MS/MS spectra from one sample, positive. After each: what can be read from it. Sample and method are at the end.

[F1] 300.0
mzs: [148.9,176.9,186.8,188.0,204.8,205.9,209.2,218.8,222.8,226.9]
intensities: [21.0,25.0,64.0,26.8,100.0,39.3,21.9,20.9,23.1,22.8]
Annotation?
Likely inorganic or metal-containing ion. Confidence 0.65. Eluted at 4.1 min.

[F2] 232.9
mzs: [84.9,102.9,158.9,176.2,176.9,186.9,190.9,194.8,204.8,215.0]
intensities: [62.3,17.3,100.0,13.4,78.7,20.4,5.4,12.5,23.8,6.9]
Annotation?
Likely inorganic or metal-containing ion. Confidence 0.65. Eluted at 4.1 min.

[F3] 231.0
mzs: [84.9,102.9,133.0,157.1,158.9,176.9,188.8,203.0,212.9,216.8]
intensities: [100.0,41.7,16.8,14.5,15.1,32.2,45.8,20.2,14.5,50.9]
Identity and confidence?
Likely inorganic or metal-containing ion. Confidence 0.65. Eluted at 4.1 min.

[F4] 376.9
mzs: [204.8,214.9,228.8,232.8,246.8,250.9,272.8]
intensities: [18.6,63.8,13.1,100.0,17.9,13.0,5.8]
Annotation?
Likely inorganic or metal-containing ion. Confidence 0.65. Eluted at 4.1 min.

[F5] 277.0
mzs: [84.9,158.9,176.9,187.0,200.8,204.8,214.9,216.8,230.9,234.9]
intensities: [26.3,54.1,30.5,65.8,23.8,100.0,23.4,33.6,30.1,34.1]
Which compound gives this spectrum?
Likely inorganic or metal-containing ion. Confidence 0.65. Eluted at 4.0 min.

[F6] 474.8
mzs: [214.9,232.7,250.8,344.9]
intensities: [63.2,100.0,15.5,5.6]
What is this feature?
Likely inorganic or metal-containing ion. Confidence 0.65. Eluted at 4.1 min.

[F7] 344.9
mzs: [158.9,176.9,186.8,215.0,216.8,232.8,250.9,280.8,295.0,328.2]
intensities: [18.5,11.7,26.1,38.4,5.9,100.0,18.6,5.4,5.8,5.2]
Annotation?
Likely inorganic or metal-containing ion. Confidence 0.65. Eluted at 4.1 min.

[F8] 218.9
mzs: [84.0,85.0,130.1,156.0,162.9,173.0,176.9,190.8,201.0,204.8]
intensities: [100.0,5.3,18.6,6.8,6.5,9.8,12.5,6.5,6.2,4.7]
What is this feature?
Likely inorganic or metal-containing ion. Confidence 0.65. Eluted at 4.0 min.

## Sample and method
Source given for the study: grassland soil
Acquired on: Orbitrap Fusion
Study design: Water extract of grassland soil from a prairie biological station was analysed by LC-MS as a tutorial dataset.
Preparation in this study: Soil extracted with water; analysed by LC-MS on an Orbitrap Fusion.
Material: soil
Extract: water
Method: Orbitrap Fusion
Setting: prairie grassland
Dataset: Konza Prairie soil LCMS analysis
